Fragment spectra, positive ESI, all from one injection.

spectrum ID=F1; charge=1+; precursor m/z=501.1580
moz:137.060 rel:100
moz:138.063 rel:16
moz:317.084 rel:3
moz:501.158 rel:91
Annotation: Tentatively Kelampayoside A, COc1cc(OC2OC(COC3OCC(O)(CO)C3O)C(O)C(O)C2O)cc(OC)c1OC or a related isomer (C20H30O13, [M+Na]+). RT = 1.4 min.
Fragment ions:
  m/z 137.060 C8H9O2+
  m/z 501.158 precursor
Ranked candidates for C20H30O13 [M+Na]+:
  Kelampayoside A, COc1cc(OC2OC(COC3OCC(O)(CO)C3O)C(O)C(O)C2O)cc(OC)c1OC, p=0.10
  COc1cc(OC2OC(COC3OCC(O)C(O)C3O)C(O)C(O)C2O)cc(OC)c1OC, p=0.05
  something else, p=0.85

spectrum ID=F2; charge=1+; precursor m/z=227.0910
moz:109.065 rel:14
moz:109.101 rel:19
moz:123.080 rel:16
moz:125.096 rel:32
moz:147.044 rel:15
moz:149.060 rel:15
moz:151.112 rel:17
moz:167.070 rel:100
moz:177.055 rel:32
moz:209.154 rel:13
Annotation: Likely formula C11H14O5 ([M+H]+, ion C11H15O5+). A better scan would help confirm this. RT = 1.5 min.
Fragment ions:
  m/z 109.065 C7H9O+
  m/z 109.101 C8H13+
  m/z 123.080 C8H11O+
  m/z 125.096 C8H13O+
  m/z 147.044 C9H7O2+ (loss of C2H8O3)
  m/z 149.060 C9H9O2+ (loss of C2H6O3)
  m/z 167.070 C9H11O3+ (loss of C2H4O2)
  m/z 177.055 C10H9O3+ (loss of CH6O2)

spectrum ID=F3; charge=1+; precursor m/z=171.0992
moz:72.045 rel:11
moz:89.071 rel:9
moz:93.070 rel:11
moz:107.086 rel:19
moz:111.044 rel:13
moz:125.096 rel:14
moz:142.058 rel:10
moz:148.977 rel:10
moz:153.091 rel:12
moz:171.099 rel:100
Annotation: The ion is C7H16NaO3+. Another ion of the same compound would help confirm this. RT = 1.5 min

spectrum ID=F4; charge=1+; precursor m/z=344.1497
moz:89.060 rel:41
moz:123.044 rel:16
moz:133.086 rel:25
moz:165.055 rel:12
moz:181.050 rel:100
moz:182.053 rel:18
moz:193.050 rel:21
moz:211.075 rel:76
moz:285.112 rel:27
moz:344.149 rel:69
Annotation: Likely formula C19H18O5 ([M+NH4]+, ion C19H22NO5+). RT = 1.5 min.
Fragment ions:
  m/z 123.044 C7H7O2+
  m/z 165.055 C9H9O3+
  m/z 181.050 C9H9O4+
  m/z 193.050 C10H9O4+
  m/z 211.075 C14H11O2+
  m/z 285.112 C17H17O4+ (loss of C2H5NO)
  m/z 344.149 precursor

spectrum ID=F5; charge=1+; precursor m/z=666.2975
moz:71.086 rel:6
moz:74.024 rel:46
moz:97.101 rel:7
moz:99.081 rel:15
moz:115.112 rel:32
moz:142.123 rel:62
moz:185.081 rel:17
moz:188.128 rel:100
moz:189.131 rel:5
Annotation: Best ion formula, uncertain: C30H44N5O12+. Another ion of the same compound would help confirm this. RT = 1.6 min.
Fragment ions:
  m/z 71.086 C5H11+
  m/z 74.024 C2H4NO2+
  m/z 97.101 C7H13+
  m/z 99.081 C6H11O+
  m/z 115.112 C7H15O+
  m/z 142.123 C8H16NO+
  m/z 185.081 C9H13O4+
  m/z 188.128 C9H18NO3+

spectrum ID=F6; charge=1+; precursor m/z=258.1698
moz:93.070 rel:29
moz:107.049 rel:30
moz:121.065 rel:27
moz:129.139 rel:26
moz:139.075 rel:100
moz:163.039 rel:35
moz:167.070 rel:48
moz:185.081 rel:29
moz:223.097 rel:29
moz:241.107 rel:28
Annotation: Best ion formula, uncertain: C13H24NO4+. RT = 1.6 min.
Fragment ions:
  m/z 93.070 C7H9+
  m/z 107.049 C7H7O+
  m/z 121.065 C8H9O+
  m/z 139.075 C8H11O2+
  m/z 185.081 C9H13O4+ (loss of C4H11N)

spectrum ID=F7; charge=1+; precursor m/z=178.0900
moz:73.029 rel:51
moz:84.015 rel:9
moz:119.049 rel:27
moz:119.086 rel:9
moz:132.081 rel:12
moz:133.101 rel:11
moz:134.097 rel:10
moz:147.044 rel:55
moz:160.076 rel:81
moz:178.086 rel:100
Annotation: Low-mass fragments fit 73.029 C3H5O2+. RT = 1.6 min

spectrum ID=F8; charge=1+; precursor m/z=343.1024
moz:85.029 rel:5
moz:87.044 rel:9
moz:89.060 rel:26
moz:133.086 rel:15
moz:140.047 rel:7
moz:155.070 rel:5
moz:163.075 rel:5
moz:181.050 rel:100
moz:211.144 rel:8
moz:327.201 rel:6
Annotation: Tentatively COc1cc(C(=O)OCC2OC(O)C(O)C(O)C2O)cc(OC)c1O or a related isomer (C15H20O10, [M+H-H2O]+). RT = 1.6 min.
Fragment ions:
  m/z 85.029 C4H5O2+
  m/z 87.044 C4H7O2+
  m/z 89.060 C4H9O2+
  m/z 133.086 C6H13O3+
  m/z 155.070 C8H11O3+
  m/z 163.075 C10H11O2+
  m/z 181.050 C9H9O4+
Ranked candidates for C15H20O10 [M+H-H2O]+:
  COc1cc(C(=O)OCC2OC(O)C(O)C(O)C2O)cc(OC)c1O, p=0.38
  Benzoic acid + 1O, 2MeO, O-Hex, COc1cc(C(=O)OC2OC(CO)C(O)C(O)C2O)cc(OC)c1O, p=0.09
  something else, p=0.53

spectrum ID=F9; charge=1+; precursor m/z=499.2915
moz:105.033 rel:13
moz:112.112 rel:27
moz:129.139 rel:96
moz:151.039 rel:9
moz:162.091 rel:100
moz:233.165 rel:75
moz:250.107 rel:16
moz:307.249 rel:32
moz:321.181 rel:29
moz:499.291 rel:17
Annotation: Formula candidates: C27H39N4O5+ (93% of fragment height). Low-mass fragments fit 129.139 C7H17N2+, 112.112 C7H14N+. RT = 1.7 min

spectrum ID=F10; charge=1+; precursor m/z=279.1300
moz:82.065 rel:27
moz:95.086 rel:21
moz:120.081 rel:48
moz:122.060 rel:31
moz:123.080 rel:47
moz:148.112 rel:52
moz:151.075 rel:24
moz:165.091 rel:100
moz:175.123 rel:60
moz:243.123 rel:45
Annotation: Low-mass fragments fit 148.112 C10H14N+, 123.080 C8H11O+, 122.060 C7H8NO+, 120.081 C8H10N+, 95.086 C7H11+, 82.065 C5H8N+. Often a marker: 120.081 (phenylalanine immonium); isomers are possible. RT = 1.8 min

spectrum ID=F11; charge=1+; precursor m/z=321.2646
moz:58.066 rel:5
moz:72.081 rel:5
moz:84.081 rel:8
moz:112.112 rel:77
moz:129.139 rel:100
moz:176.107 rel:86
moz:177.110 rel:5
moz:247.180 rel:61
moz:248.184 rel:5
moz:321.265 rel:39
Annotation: Tentatively NCCCNCCCCNCCCNC(=O)Cc1ccccc1 (C18H32N4O, [M+H]+). Class: Benzene and substituted derivatives. RT = 1.9 min.
Fragment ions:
  m/z 58.066 C3H8N+
  m/z 72.081 C4H10N+
  m/z 84.081 C5H10N+
  m/z 112.112 C7H14N+
  m/z 129.139 C7H17N2+
  m/z 176.107 C11H14NO+
  m/z 247.180 C15H23N2O+ (loss of C3H10N2)
  m/z 321.265 precursor
Ranked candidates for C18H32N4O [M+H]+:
  NCCCNCCCCNCCCNC(=O)Cc1ccccc1, p=0.70
  something else, p=0.30

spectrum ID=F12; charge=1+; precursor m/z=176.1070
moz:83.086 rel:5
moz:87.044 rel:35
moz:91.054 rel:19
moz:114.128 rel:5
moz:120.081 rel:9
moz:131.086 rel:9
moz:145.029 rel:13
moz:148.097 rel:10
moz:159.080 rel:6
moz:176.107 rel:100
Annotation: Best ion formula, uncertain: C11H14NO+. May be an in-source fragment. RT = 1.9 min

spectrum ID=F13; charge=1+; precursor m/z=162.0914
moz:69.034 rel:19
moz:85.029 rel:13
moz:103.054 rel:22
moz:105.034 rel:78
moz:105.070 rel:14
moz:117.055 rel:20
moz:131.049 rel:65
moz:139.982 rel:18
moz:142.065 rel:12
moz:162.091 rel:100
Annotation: Likely formula C10H11NO ([M+H]+, ion C10H12NO+). RT = 1.9 min.
Fragment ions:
  m/z 69.034 C4H5O+ (loss of C6H7N)
  m/z 103.054 C8H7+ (loss of C2H5NO)
  m/z 105.034 C7H5O+ (loss of C3H7N)
  m/z 105.070 C8H9+ (loss of C2H3NO)
  m/z 131.049 C9H7O+ (loss of CH5N)
  m/z 162.091 precursor

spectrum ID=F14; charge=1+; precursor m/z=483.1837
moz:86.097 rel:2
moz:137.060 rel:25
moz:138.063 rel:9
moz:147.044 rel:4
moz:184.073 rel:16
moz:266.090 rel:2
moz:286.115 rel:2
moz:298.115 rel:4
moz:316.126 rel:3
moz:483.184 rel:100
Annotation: Low-mass fragments fit 86.097 C5H12N+. RT = 1.9 min

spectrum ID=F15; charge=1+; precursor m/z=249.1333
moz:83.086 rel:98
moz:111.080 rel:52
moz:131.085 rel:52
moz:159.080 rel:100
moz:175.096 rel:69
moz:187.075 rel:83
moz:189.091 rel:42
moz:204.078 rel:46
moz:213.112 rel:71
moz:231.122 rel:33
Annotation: Tentatively the lipid MG 8:1;O2 (C11H20O6, [M+H]+). RT = 2.0 min.
Fragment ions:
  m/z 83.086 C6H11+
  m/z 111.080 C7H11O+
  m/z 131.085 C10H11+
  m/z 159.080 C11H11O+ (loss of H10O5)
  m/z 175.096 C8H15O4+ (loss of C3H6O2)
  m/z 213.112 C11H17O4+ (loss of 2 H2O)
  m/z 231.122 C11H19O5+ (loss of H2O)

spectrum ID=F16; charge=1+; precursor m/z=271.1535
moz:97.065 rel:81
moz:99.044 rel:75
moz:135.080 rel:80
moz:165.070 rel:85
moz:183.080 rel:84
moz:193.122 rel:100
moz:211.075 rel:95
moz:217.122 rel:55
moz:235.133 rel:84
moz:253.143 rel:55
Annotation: Best ion formula, uncertain: C14H23O5+. A better scan would help confirm this. RT = 2.1 min.
Fragment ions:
  m/z 97.065 C6H9O+
  m/z 99.044 C5H7O2+
  m/z 135.080 C9H11O+
  m/z 183.080 C13H11O+ (loss of CH12O4)
  m/z 193.122 C12H17O2+ (loss of C2H6O3)
  m/z 217.122 C14H17O2+ (loss of 3 H2O)
  m/z 235.133 C14H19O3+ (loss of 2 H2O)
  m/z 253.143 C14H21O4+ (loss of H2O)

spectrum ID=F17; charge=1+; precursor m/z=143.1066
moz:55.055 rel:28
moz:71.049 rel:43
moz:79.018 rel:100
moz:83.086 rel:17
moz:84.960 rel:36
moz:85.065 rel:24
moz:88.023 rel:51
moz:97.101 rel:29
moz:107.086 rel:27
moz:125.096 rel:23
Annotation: Likely formula C8H14O2 ([M+H]+, ion C8H15O2+). RT = 2.1 min

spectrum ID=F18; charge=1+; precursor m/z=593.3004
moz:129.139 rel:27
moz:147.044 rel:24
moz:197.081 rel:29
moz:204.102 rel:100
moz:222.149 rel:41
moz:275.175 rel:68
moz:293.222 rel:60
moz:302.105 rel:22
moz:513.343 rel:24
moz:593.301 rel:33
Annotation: Precursor loses SO3 to 513.343. Low-mass fragments fit 129.139 C7H17N2+. RT = 2.1 min

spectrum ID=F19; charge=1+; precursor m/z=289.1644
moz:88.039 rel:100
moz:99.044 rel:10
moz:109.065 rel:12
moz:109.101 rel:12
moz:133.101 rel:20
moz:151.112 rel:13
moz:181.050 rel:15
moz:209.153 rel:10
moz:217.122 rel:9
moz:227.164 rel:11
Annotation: Likely formula C14H24O6 ([M+H]+, ion C14H25O6+). Some main peaks are unassigned, so the spectrum may be mixed. RT = 2.2 min

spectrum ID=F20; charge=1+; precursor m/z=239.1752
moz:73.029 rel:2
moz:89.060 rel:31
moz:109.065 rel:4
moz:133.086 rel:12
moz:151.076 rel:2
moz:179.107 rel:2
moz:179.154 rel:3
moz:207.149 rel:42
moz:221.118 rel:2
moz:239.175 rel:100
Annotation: Likely formula C13H22N2O2 ([M+H]+, ion C13H23N2O2+). RT = 2.2 min.
Fragment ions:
  m/z 73.029 C3H5O2+
  m/z 109.065 C7H9O+
  m/z 151.076 C9H11O2+ (loss of C4H12N2)
  m/z 179.107 C11H15O2+ (loss of C2H8N2)
  m/z 179.154 C11H19N2+ (loss of C2H4O2)
  m/z 207.149 C12H19N2O+ (loss of CH4O)
  m/z 239.175 precursor

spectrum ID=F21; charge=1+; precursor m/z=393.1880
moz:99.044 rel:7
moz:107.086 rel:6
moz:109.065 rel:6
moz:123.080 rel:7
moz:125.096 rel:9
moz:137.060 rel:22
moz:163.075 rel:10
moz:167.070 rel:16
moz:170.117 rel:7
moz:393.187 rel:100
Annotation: Likely metal adduct ion. RT = 2.2 min

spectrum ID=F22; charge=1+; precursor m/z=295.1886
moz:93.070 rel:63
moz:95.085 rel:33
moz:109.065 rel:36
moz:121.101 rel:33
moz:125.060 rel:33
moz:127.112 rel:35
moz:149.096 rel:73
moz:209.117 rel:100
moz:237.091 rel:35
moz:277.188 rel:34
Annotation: Low-mass fragments fit 149.096 C10H13O+, 127.112 C8H15O+, 125.060 C7H9O2+, 121.101 C9H13+, 109.065 C7H9O+, 95.085 C7H11+, 93.070 C7H9+. RT = 2.3 min

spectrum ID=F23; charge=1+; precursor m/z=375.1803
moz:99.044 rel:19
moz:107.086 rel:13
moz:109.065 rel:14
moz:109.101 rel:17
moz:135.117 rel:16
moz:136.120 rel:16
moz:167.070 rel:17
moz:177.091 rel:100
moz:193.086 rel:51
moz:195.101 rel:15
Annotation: Likely formula C21H26O6 ([M+H]+, ion C21H27O6+). RT = 2.3 min.
Fragment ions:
  m/z 99.044 C5H7O2+
  m/z 107.086 C8H11+
  m/z 109.065 C7H9O+
  m/z 109.101 C8H13+
  m/z 135.117 C10H15+
  m/z 167.070 C9H11O3+
  m/z 177.091 C11H13O2+
  m/z 193.086 C11H13O3+
  m/z 195.101 C11H15O3+

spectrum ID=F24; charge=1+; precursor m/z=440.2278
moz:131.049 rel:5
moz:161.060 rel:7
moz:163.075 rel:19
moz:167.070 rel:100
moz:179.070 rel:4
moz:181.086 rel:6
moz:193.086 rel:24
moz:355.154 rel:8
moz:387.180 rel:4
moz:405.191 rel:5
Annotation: Tentatively 5,5'-Dimethoxysecoisolariciresinol, COc1cc(CC(CO)C(CO)Cc2cc(OC)c(O)c(OC)c2)cc(OC)c1O (C22H30O8, [M+NH4]+). RT = 2.3 min.
Fragment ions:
  m/z 131.049 C9H7O+
  m/z 161.060 C10H9O2+
  m/z 163.075 C10H11O2+
  m/z 167.070 C9H11O3+
  m/z 179.070 C10H11O3+
  m/z 181.086 C10H13O3+
  m/z 193.086 C11H13O3+
  m/z 355.154 C21H23O5+ (loss of CH11NO3)
  m/z 387.180 C22H27O6+ (loss of 2 H2O + NH3)
  m/z 405.191 C22H29O7+ (loss of H2O + NH3)
Ranked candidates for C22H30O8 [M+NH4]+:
  5,5'-Dimethoxysecoisolariciresinol, COc1cc(CC(CO)C(CO)Cc2cc(OC)c(O)c(OC)c2)cc(OC)c1O, p=0.54
  something else, p=0.46

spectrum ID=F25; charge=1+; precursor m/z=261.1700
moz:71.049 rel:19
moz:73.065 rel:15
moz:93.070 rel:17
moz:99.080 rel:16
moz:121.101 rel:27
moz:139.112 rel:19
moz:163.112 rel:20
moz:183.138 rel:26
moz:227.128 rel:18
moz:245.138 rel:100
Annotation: Likely formula C13H24O5 ([M+H]+, ion C13H25O5+). RT = 2.4 min.
Fragment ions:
  m/z 71.049 C4H7O+
  m/z 73.065 C4H9O+
  m/z 93.070 C7H9+
  m/z 99.080 C6H11O+
  m/z 121.101 C9H13+
  m/z 139.112 C9H15O+
  m/z 163.112 C11H15O+ (loss of C2H10O4)
  m/z 183.138 C11H19O2+ (loss of C2H6O3)
  m/z 227.128 C12H19O4+ (loss of CH6O)
  m/z 245.138 C12H21O5+ (loss of CH4)

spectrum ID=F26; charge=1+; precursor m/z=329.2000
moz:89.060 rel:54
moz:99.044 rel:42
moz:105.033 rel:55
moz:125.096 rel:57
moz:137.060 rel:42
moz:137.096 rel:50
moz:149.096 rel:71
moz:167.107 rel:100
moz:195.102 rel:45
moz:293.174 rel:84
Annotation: Low-mass fragments fit 149.096 C10H13O+, 137.096 C9H13O+, 125.096 C8H13O+, 99.044 C5H7O2+, 89.060 C4H9O2+. Often a marker: 89.060 (polyethylene glycol unit); isomers are possible. RT = 2.4 min

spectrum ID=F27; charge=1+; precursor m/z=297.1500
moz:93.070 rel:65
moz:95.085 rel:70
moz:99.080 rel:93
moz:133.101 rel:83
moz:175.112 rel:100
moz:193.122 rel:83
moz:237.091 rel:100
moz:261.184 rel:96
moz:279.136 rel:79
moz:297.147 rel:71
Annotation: Best ion formula, uncertain: C19H21O3+. A better scan would help confirm this. RT = 2.5 min.
Fragment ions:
  m/z 93.070 C7H9+
  m/z 95.085 C7H11+
  m/z 99.080 C6H11O+
  m/z 133.101 C10H13+
  m/z 175.112 C12H15O+
  m/z 193.122 C12H17O2+
  m/z 237.091 C16H13O2+ (loss of C3H8O)
  m/z 297.147 precursor
Ranked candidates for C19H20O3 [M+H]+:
  acerogenin C, O=C1CCCCc2ccc(O)c(c2)Oc2ccc(cc2)CC1, p=0.06
  Acerogenin L, O=C1CCCCc2ccc(cc2)Oc2cc(ccc2O)CC1, p=0.04
  something else, p=0.90

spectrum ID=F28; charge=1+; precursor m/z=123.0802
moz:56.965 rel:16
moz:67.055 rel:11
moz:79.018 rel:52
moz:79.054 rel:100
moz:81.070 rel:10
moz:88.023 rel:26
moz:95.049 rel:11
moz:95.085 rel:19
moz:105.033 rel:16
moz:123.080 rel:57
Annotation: Likely formula C8H10O ([M+H]+, ion C8H11O+). RT = 2.5 min.
Fragment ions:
  m/z 67.055 C5H7+ (loss of C3H4O)
  m/z 79.018 C5H3O+ (loss of C3H8)
  m/z 79.054 C6H7+ (loss of C2H4O)
  m/z 81.070 C6H9+ (loss of C2H2O)
  m/z 95.049 C6H7O+ (loss of C2H4)
  m/z 95.085 C7H11+ (loss of CO)
  m/z 123.080 precursor

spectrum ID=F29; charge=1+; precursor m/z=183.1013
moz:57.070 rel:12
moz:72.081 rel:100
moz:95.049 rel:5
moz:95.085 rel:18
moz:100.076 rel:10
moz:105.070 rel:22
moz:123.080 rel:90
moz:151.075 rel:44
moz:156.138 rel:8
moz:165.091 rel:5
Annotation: Likely formula C10H14O3 ([M+H]+, ion C10H15O3+). RT = 2.5 min.
Fragment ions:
  m/z 57.070 C4H9+
  m/z 95.049 C6H7O+ (loss of C4H8O2)
  m/z 95.085 C7H11+ (loss of C3H4O3)
  m/z 105.070 C8H9+ (loss of C2H6O3)
  m/z 123.080 C8H11O+ (loss of C2H4O2)
  m/z 151.075 C9H11O2+ (loss of CH4O)
  m/z 165.091 C10H13O2+ (loss of H2O)

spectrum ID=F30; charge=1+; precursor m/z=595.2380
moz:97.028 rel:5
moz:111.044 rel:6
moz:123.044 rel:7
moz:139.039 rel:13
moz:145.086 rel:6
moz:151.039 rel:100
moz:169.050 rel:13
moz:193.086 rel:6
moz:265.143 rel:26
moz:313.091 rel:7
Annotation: Best ion formula, uncertain: C29H39O13+. RT = 2.5 min.
Fragment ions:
  m/z 97.028 C5H5O2+
  m/z 111.044 C6H7O2+
  m/z 123.044 C7H7O2+
  m/z 139.039 C7H7O3+
  m/z 145.086 C7H13O3+
  m/z 151.039 C8H7O3+
  m/z 169.050 C8H9O4+
  m/z 193.086 C11H13O3+
  m/z 265.143 C15H21O4+
  m/z 313.091 C14H17O8+

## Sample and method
Source given for the study: environmental samples
Acquired on: Q Exactive
Preparation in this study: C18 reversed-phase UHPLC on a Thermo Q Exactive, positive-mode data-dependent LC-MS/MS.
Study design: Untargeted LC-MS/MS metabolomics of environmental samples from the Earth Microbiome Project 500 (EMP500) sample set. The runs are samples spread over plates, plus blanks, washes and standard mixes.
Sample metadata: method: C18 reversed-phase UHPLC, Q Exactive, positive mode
Title: EMP 500 Metabolomics
Keywords: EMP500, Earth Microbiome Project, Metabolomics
